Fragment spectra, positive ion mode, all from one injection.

{"Title": "F1", "PrecursorMz": 470.4209, "Charge": "1+", "x": [85.102,155.070,81.070,95.050,111.044,429.261,127.148,193.086,330.177,203.180], "int": [100,77,31,27,20,17,17,17,15,14], "ann": ["C6H13+","C8H11O3+","C6H9+","C6H7O+","C6H7O2+","","C9H19+","","","C15H23+"]}
-> Best ion formula, uncertain: C28H56NO4+. Eluted at 7.3 min.
Possible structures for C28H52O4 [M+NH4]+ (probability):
  bis(8-methylnonyl) cyclohexane-1,2-dicarboxylate, CC(C)CCCCCCCOC(=O)C1CCCCC1C(=O)OCCCCCCCC(C)C: 14%
  CCC(C)C(CCCCCCCCCCCCC(C)C)OC(=O)C1CCCCC1C(=O)O: 5%
  didecyl cyclohexane-1,2-dicarboxylate, CCCCCCCCCCOC(=O)C1CCCCC1C(=O)OCCCCCCCCCC: 5%
  CCCOC(=O)C1CCCCC1C(=O)OCCCCCCCCCCCCCCC(C)C: 4%
  other: 72%

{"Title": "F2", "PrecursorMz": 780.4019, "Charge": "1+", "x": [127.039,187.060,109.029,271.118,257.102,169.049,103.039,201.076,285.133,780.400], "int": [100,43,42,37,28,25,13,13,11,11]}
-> Fragments with one fitting formula: 127.039 C6H7O3+, 109.029 C6H5O2+, 103.039 C4H7O3+. Eluted at 6.6 min.

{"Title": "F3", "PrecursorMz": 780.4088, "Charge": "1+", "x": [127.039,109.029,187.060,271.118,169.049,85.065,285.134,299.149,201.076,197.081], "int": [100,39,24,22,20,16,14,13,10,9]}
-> Fragments with one fitting formula: 127.039 C6H7O3+, 109.029 C6H5O2+, 85.065 C5H9O+. Eluted at 6.7 min.

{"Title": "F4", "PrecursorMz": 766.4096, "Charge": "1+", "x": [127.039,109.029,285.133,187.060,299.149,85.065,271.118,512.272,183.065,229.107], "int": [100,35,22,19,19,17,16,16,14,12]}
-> Fragments with one fitting formula: 127.039 C6H7O3+, 109.029 C6H5O2+, 85.065 C5H9O+. Eluted at 6.6 min.

{"Title": "F5", "PrecursorMz": 370.3325, "Charge": "1+", "x": [106.087,88.076,370.331,223.133,191.143,309.278,163.148,209.154,95.086,149.132], "int": [100,45,17,16,15,14,14,14,13,9], "ann": ["C4H12NO2+","C4H10NO+","C22H44NO3+ (precursor)","","C13H19O+ loss of C9H25NO2","C20H37O2+ loss of C2H7NO","C12H19+","","C7H11+","C11H17+"]}
-> Probably FA 18:1 amide of diethanolamine, C22H43NO3, as [M+H]+. This scan alone may not settle the call. Eluted at 7.1 min.

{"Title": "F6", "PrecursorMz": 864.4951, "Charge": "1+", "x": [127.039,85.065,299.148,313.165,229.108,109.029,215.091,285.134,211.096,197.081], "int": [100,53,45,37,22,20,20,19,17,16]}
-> Fragments with one fitting formula: 127.039 C6H7O3+, 109.029 C6H5O2+, 85.065 C5H9O+. Eluted at 7.0 min.

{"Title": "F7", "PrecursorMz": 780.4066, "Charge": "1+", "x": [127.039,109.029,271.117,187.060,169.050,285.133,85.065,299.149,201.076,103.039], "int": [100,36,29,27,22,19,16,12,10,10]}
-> Fragments with one fitting formula: 127.039 C6H7O3+, 109.029 C6H5O2+, 103.039 C4H7O3+, 85.065 C5H9O+. Eluted at 6.7 min.

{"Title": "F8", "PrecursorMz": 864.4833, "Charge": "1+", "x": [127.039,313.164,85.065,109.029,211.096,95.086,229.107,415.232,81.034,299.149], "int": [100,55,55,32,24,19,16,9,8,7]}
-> Fragments with one fitting formula: 127.039 C6H7O3+, 109.029 C6H5O2+, 95.086 C7H11+, 85.065 C5H9O+, 81.034 C5H5O+. Eluted at 7.1 min.

{"Title": "F9", "PrecursorMz": 493.2931, "Charge": "1+", "x": [206.081,237.087,136.039,105.034,178.086,160.076,191.082,136.062,154.050,209.092], "int": [100,82,43,37,17,12,10,10,9,6], "ann": ["C11H12NO3+","C11H13N2O4+","C7H6NO2+","C7H5O+","C10H12NO2+","C10H10NO+","C10H11N2O2+","","C7H8NO3+","C10H13N2O3+"]}
-> Best ion formula, uncertain: C26H41N2O7+. This scan alone may not settle the call. Eluted at 6.9 min.

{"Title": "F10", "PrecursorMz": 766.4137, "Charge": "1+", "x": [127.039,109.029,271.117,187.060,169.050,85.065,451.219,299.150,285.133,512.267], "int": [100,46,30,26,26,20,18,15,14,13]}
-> Fragments with one fitting formula: 127.039 C6H7O3+, 109.029 C6H5O2+, 85.065 C5H9O+. Eluted at 6.6 min.

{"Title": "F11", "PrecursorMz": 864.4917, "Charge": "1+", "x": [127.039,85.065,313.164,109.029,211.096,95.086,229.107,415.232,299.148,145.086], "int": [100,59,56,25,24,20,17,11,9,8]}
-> Fragments with one fitting formula: 145.086 C7H13O3+, 127.039 C6H7O3+, 109.029 C6H5O2+, 95.086 C7H11+, 85.065 C5H9O+. Eluted at 7.2 min.

{"Title": "F12", "PrecursorMz": 364.3430, "Charge": "1+", "x": [89.060,151.096,319.284,133.086,85.102,122.060,90.064,322.179,364.345,128.107], "int": [100,68,44,37,14,13,12,12,9,9], "ann": ["","C6H15O4+","C18H39O4+ loss of C2H7N","","C6H13+","","","","C20H46NO4+ (precursor)",""]}
-> Likely formula C20H42O4 ([M+NH4]+, ion C20H46NO4+). Class: Organooxygen compounds. Eluted at 7.0 min.
Possible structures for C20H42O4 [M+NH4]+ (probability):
  2-[2-(2-tetradecoxyethoxy)ethoxy]ethanol, CCCCCCCCCCCCCCOCCOCCOCCO: 52%
  other: 48%

{"Title": "F13", "PrecursorMz": 408.3692, "Charge": "1+", "x": [251.047,363.310,89.060,195.123,133.086,85.065,149.023,99.081,408.370,150.027], "int": [100,83,65,40,32,27,25,19,15,13], "ann": ["","C20H43O5+ loss of C2H7N","","C8H19O5+","","C5H9O+","","C6H11O+","C22H50NO5+ (precursor)",""]}
-> Likely formula C22H46O5 ([M+NH4]+, ion C22H50NO5+). Eluted at 7.0 min.
Possible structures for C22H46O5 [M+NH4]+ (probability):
  2-[2-[2-(2-tetradecoxyethoxy)ethoxy]ethoxy]ethanol, CCCCCCCCCCCCCCOCCOCCOCCOCCO: 29%
  other: 71%

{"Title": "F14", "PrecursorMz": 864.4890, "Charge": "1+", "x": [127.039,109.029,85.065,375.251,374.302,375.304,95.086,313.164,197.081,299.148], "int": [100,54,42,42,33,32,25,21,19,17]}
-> Fragments with one fitting formula: 127.039 C6H7O3+, 109.029 C6H5O2+, 95.086 C7H11+, 85.065 C5H9O+. Eluted at 7.1 min.

{"Title": "F15", "PrecursorMz": 425.3620, "Charge": "1+", "x": [85.102,155.070,149.023,81.070,150.027,127.075,109.065,167.034,127.148,168.037], "int": [100,95,60,44,30,22,22,14,10,6], "ann": ["C6H13+ from *CCCC(C)C","C8H11O3+","","C6H9+","","C7H11O2+","C7H9O+","","C9H19+ from *CCCCCCC(C)C",""]}
-> Likely DINCH, CC(C)CCCCCCOC(=O)C1CCCCC1C(=O)OCCCCCCC(C)C (C26H48O4, [M+H]+). Class: Fatty Acyls. Eluted at 7.2 min.
Possible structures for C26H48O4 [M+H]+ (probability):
  DINCH, CC(C)CCCCCCOC(=O)C1CCCCC1C(=O)OCCCCCCC(C)C: 78%
  dinonyl cyclohexane-1,2-dicarboxylate, CCCCCCCCCOC(=O)C1CCCCC1C(=O)OCCCCCCCCC: 4%
  other: 18%

{"Title": "F16", "PrecursorMz": 375.2503, "Charge": "1+", "x": [375.250,133.026,111.044,265.214,83.050], "int": [100,28,22,21,6], "ann": ["C21H36NaO4+ (precursor)","C6H6NaO2+","C6H7O2+","C15H30NaO2+ loss of C6H6O2","C5H7O+"]}
-> Likely formula C21H36O4 ([M+Na]+, ion C21H36NaO4+). Eluted at 7.3 min.
Possible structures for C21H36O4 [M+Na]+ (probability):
  CCCCCCCCCCCCCCC(=O)OCc1ccc(CO)o1 (in silico): 16%
  other: 84%

{"Title": "F17", "PrecursorMz": 521.3244, "Charge": "1+", "x": [206.081,237.087,164.093,105.034,136.039,178.086,160.076,165.097,191.081,154.050], "int": [100,50,37,34,23,16,14,13,7,4], "ann": ["C11H12NO3+","C11H13N2O4+","","C7H5O+","C7H6NO2+","C10H12NO2+","C10H10NO+","","C10H11N2O2+","C7H8NO3+"]}
-> Best ion formula, uncertain: C28H45N2O7+. This scan alone may not settle the call. Eluted at 7.1 min.

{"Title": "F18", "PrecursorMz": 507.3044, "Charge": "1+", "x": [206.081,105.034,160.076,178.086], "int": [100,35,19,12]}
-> Candidate ion formulas, none certain: C27H43N2O7+ 0.12. Eluted at 7.2 min.

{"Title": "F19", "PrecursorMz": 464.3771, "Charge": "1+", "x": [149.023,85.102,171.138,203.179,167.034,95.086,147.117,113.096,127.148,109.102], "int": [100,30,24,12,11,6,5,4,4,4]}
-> Fragments with one fitting formula: 95.086 C7H11+, 85.102 C6H13+. Candidate ion formulas, none certain: C25H54NO4S+ 0.28. Eluted at 7.1 min.

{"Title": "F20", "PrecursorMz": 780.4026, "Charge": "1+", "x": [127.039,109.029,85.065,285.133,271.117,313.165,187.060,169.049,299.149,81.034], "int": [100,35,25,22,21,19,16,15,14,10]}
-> Fragments with one fitting formula: 127.039 C6H7O3+, 109.029 C6H5O2+, 85.065 C5H9O+, 81.034 C5H5O+. Eluted at 6.9 min.

{"Title": "F21", "PrecursorMz": 468.3893, "Charge": "1+", "x": [89.060,133.086,451.363,81.034,177.112,85.102,283.175,127.050,257.247,327.290], "int": [100,55,24,19,18,18,16,15,8,8], "ann": ["","","C24H51O7+ loss of NH3","C5H5O+","","C6H13+","C12H27O7+ loss of C12H27N","","C16H33O2+",""]}
-> Likely formula C24H50O7 ([M+NH4]+, ion C24H54NO7+). Class: Organooxygen compounds. Eluted at 7.0 min.
Possible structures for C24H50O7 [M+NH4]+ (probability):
  Hexaethylene glycol monododecyl ether, CCCCCCCCCCCCOCCOCCOCCOCCOCCOCCO: 38%
  CCCCCCCCCCC(C)OCCOCCOCCOCCOCCOCCO (in silico): 5%
  other: 57%

{"Title": "F22", "PrecursorMz": 563.2930, "Charge": "1+", "x": [237.087,265.082,136.039,164.034,191.082,279.097,154.050,182.045,261.085,209.092], "int": [100,52,31,22,8,5,4,4,4,3], "ann": ["C11H13N2O4+","C12H13N2O5+","C7H6NO2+","C8H6NO3+","C10H11N2O2+","C13H15N2O5+","C7H8NO3+","","",""]}
-> [M+H]+ of C29H42N2O9; a weak lead is CCCCCCCC1C(=O)OC(C)C(NC(=O)c2cccc(NC=O)c2O)C(=O)OC(C)C1OC(=O)CC(C)C or something close to it. Eluted at 7.1 min.
Possible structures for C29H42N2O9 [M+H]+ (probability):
  CCCCCCCC1C(=O)OC(C)C(NC(=O)c2cccc(NC=O)c2O)C(=O)OC(C)C1OC(=O)CC(C)C: 19%
  other: 81%

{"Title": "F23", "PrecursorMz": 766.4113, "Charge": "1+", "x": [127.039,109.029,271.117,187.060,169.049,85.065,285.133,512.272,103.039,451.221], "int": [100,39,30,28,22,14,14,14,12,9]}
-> Fragments with one fitting formula: 127.039 C6H7O3+, 109.029 C6H5O2+, 103.039 C4H7O3+, 85.065 C5H9O+. Eluted at 6.6 min.

{"Title": "F24", "PrecursorMz": 384.3114, "Charge": "1+", "x": [209.154,204.183,191.143,205.186,163.148,149.133,121.065,95.086,203.180,109.101], "int": [100,88,76,52,50,49,45,41,41,32], "ann": ["C13H21O2+ loss of C9H21NO2","","C13H19O+ loss of C9H23NO3","","C12H19+","C11H17+","C8H9O+","C7H11+","C15H23+ loss of C7H19NO4","C8H13+"]}
-> Composition C22H42NO4+; not identified further. This scan alone may not settle the call. Eluted at 7.1 min.

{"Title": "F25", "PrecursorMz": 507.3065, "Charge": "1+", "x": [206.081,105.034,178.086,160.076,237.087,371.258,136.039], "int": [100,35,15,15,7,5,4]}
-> Candidate ion formulas, none certain: C27H43N2O7+ 0.70. Assuming C27H43N2O7+: fragments: 371.258 C24H35O3+, 237.087 C11H13N2O4+, 206.081 C11H12NO3+, 178.086 C10H12NO2+, 160.076 C10H10NO+, 105.034 C7H5O+. Eluted at 6.9 min.

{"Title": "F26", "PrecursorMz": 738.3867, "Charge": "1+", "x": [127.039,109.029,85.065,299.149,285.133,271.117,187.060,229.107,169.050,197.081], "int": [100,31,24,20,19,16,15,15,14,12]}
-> Fragments with one fitting formula: 127.039 C6H7O3+, 109.029 C6H5O2+, 85.065 C5H9O+. Candidate ion formulas, none certain: C41H56NO11+ 0.15. Eluted at 6.6 min.

{"Title": "F27", "PrecursorMz": 425.3625, "Charge": "1+", "x": [155.070,85.102,81.070,127.075,109.065,127.148,363.326,173.081,95.086,86.060], "int": [100,89,44,22,22,7,7,5,5,5], "ann": ["C8H11O3+","C6H13+ from *CCCC(C)C","C6H9+","C7H11O2+","C7H9O+","C9H19+ from *CCCCCCC(C)C","C24H43O2+ loss of C2H6O2","C8H13O4+","C7H11+",""]}
-> Likely DINCH, CC(C)CCCCCCOC(=O)C1CCCCC1C(=O)OCCCCCCC(C)C (C26H48O4, [M+H]+). Class: Fatty Acyls. Eluted at 7.3 min.
Possible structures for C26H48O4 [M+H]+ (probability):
  DINCH, CC(C)CCCCCCOC(=O)C1CCCCC1C(=O)OCCCCCCC(C)C: 81%
  dinonyl cyclohexane-1,2-dicarboxylate, CCCCCCCCCOC(=O)C1CCCCC1C(=O)OCCCCCCCCC: 4%
  other: 15%

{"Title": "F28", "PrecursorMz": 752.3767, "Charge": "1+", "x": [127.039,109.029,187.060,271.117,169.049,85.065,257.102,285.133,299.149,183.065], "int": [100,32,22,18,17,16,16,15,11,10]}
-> Fragments with one fitting formula: 127.039 C6H7O3+, 109.029 C6H5O2+, 85.065 C5H9O+. Candidate ion formulas, none certain: C38H59NO12P+ 0.15. Eluted at 6.7 min.

{"Title": "F29", "PrecursorMz": 380.3367, "Charge": "1+", "x": [89.060,363.310,133.086,195.123,85.102,177.112,151.096,107.071,257.247], "int": [100,48,42,34,17,11,7,6,4], "ann": ["","C20H43O5+ loss of NH3","","C8H19O5+ loss of C12H27N","C6H13+","","C6H15O4+","C4H11O3+",""]}
-> [M+NH4]+ of C20H42O5; probably 3,6,9,12-Tetraoxatetracosan-1-ol, CCCCCCCCCCCCOCCOCCOCCOCCO or a near isomer. Eluted at 7.0 min.
Possible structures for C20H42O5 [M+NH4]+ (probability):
  3,6,9,12-Tetraoxatetracosan-1-ol, CCCCCCCCCCCCOCCOCCOCCOCCO: 73%
  2-[2-[2-[2-(3-methylundecoxy)ethoxy]ethoxy]ethoxy]ethanol, CCCCCCCCC(C)CCOCCOCCOCCOCCO: 6%
  other: 21%

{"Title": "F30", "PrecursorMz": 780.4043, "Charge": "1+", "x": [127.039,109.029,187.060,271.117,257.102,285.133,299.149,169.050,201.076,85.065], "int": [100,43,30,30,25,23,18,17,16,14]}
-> Fragments with one fitting formula: 127.039 C6H7O3+, 109.029 C6H5O2+, 85.065 C5H9O+. Eluted at 6.7 min.

{"Title": "F31", "PrecursorMz": 441.2982, "Charge": "1+", "x": [441.298,225.148,161.132,197.153,95.086,129.070,133.065,189.127,207.138,119.086], "int": [100,38,32,22,14,14,14,13,12,12], "ann": ["C28H41O4+ (precursor)","C13H21O3+","C12H17+","C12H21O2+","C7H11+","C10H9+","C9H9O+","C13H17O+","C13H19O2+","C9H11+"]}
-> Best ion formula, uncertain: C28H41O4+. This ion alone may not settle the call. Eluted at 7.2 min.

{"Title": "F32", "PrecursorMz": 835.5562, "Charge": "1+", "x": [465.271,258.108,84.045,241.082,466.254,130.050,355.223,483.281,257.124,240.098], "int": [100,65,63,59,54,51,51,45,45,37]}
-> Fragments with one fitting formula: 130.050 C5H8NO3+, 84.045 C4H6NO+. Eluted at 6.6 min.

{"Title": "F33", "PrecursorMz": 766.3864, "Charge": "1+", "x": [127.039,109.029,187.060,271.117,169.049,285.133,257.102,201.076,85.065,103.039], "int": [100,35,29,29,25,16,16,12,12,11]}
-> Fragments with one fitting formula: 127.039 C6H7O3+, 109.029 C6H5O2+, 103.039 C4H7O3+, 85.065 C5H9O+. Eluted at 6.7 min.

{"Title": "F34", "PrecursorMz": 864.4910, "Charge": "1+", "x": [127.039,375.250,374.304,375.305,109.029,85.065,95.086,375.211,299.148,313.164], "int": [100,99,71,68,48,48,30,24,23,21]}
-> Fragments with one fitting formula: 127.039 C6H7O3+, 109.029 C6H5O2+, 95.086 C7H11+, 85.065 C5H9O+. Eluted at 7.1 min.

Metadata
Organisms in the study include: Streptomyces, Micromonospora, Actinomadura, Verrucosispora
Acquired on: Q Exactive
Run details: material: bacterial culture crude extract; time: 7 days; strain: PTE-049; medium: medium A1; extract: ethyl acetate; method: Q Exactive, C18, positive mode
Title: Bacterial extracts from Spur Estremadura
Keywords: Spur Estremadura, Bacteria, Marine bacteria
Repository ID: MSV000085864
